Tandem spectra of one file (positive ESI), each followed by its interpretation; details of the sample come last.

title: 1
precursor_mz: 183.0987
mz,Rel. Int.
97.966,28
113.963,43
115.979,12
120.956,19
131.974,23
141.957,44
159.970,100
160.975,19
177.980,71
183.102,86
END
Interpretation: Likely inorganic or metal-containing ion. Confidence 0.80. Eluted at 1.6 min.

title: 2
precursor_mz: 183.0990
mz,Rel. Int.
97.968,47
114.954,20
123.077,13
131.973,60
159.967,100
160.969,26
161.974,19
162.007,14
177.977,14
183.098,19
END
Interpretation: Tentative composition C6H11N6O+. A better scan would help confirm this. Much of the strong signal is not assigned to this ion. Eluted at 1.8 min.

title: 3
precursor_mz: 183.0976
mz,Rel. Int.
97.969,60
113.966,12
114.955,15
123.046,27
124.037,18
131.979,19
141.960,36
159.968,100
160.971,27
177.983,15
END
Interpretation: Likely inorganic or metal-containing ion. Confidence 0.80. Eluted at 1.6 min.

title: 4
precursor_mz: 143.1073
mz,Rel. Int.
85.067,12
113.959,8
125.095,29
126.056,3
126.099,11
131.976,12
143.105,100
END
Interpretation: Tentative composition C8H15O2+. A better scan would help confirm this. Eluted at 2.0 min.

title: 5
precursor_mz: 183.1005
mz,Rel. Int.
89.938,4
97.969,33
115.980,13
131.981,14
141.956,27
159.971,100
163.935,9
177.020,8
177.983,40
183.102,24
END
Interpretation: Likely inorganic or metal-containing ion. Confidence 0.80. Eluted at 1.4 min.

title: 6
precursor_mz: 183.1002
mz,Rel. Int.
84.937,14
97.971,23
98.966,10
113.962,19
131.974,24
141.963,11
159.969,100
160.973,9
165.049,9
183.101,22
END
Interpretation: Likely inorganic or metal-containing ion. Confidence 0.80. Eluted at 1.6 min.

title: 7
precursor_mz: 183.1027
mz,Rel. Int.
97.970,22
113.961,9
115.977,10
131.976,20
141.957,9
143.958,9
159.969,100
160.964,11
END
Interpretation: Likely inorganic or metal-containing ion. Confidence 0.80. Eluted at 1.5 min.

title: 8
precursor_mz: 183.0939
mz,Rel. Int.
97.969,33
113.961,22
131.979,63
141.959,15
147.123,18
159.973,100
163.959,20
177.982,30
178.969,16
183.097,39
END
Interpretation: Likely inorganic or metal-containing ion. Confidence 0.80. Eluted at 2.0 min.

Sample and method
Acquired on: maXis
Study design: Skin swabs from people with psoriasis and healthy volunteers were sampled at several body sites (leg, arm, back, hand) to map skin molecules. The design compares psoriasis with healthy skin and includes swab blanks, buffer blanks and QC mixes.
Run type: blank
Data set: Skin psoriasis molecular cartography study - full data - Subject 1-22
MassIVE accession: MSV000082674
